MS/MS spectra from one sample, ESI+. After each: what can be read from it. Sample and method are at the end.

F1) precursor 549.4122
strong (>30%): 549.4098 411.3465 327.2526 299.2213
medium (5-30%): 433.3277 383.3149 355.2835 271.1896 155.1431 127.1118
Small ions: 155.1431 C10H19O+, 127.1118 C8H15O+. No formula scored well. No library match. tR 8.6 min.

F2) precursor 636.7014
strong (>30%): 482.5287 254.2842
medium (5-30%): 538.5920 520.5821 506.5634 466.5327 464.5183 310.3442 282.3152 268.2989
No formula scored well. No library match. tR 8.7 min.

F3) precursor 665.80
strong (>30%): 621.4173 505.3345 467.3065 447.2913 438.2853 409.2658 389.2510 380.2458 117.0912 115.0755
Small ions: 117.0912 C6H13O2+, 115.0755 C6H11O2+. No formula scored well. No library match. tR 8.7 min.

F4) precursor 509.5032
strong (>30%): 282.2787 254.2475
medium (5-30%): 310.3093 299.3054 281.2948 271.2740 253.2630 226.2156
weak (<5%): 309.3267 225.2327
No formula scored well. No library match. tR 8.7 min.

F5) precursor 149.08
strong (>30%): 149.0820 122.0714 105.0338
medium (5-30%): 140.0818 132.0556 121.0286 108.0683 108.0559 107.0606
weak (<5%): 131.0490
No formula scored well. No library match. tR 8.6 min.

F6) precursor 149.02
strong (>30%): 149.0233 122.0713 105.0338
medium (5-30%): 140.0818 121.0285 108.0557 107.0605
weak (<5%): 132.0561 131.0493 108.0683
No formula scored well. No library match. tR 8.6 min.

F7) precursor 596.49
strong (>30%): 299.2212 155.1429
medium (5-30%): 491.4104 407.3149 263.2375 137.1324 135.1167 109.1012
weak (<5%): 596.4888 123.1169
Small ions: 155.1429 C10H19O+, 137.1324 C10H17+, 135.1167 C10H15+, 109.1012 C8H13+. No formula scored well. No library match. tR 8.7 min.

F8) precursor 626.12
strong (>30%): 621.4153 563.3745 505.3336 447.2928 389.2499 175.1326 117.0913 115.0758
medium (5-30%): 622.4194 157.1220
Small ions: 157.1220 C9H17O2+, 117.0913 C6H13O2+, 115.0758 C6H11O2+. No formula scored well. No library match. tR 8.5 min.

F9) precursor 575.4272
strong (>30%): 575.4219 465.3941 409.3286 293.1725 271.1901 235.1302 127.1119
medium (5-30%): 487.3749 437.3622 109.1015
Small ions: 127.1119 C8H15O+, 109.1015 C8H13+. No formula scored well. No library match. tR 8.7 min.

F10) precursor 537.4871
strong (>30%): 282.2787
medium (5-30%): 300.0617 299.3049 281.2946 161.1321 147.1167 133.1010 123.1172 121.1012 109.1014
Small ions: 161.1321 C12H17+, 147.1167 C11H15+, 123.1172 C9H15+, 109.1014 C8H13+. No formula scored well. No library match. tR 8.5 min.

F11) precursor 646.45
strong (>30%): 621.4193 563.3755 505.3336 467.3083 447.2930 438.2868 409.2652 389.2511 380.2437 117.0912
Small ions: 117.0912 C6H13O2+. No formula scored well. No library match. tR 8.6 min.

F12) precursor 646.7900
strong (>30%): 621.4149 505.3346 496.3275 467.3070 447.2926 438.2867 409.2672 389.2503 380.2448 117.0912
Small ions: 117.0912 C6H13O2+. No formula scored well. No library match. tR 8.6 min.

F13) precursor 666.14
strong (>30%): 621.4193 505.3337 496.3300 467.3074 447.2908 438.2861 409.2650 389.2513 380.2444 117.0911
Small ions: 117.0911 C6H13O2+. No formula scored well. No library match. tR 8.7 min.

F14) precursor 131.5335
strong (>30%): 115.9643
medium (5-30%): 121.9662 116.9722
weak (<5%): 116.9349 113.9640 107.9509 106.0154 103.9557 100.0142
Reads as inorganic or metal-containing ion. tR 8.7 min.

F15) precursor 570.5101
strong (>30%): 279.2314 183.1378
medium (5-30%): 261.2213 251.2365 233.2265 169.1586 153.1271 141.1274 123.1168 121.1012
Small ions: 169.1586 C11H21O+, 153.1271 C10H17O+, 141.1274 C9H17O+, 123.1168 C9H15+. No formula scored well. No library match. tR 8.5 min.

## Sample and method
Organisms in the study include: Homo sapiens, Felis catus
MS platform: qExactive
Study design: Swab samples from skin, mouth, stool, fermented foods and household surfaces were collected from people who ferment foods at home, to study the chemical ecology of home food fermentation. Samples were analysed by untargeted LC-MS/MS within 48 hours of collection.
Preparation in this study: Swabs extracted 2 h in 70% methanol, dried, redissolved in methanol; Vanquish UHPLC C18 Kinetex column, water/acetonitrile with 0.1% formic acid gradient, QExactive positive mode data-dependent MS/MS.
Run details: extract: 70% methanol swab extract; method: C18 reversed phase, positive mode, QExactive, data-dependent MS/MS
Data set: Fermentation Festival Samples GNPS
Tags: Fermentation
Accession: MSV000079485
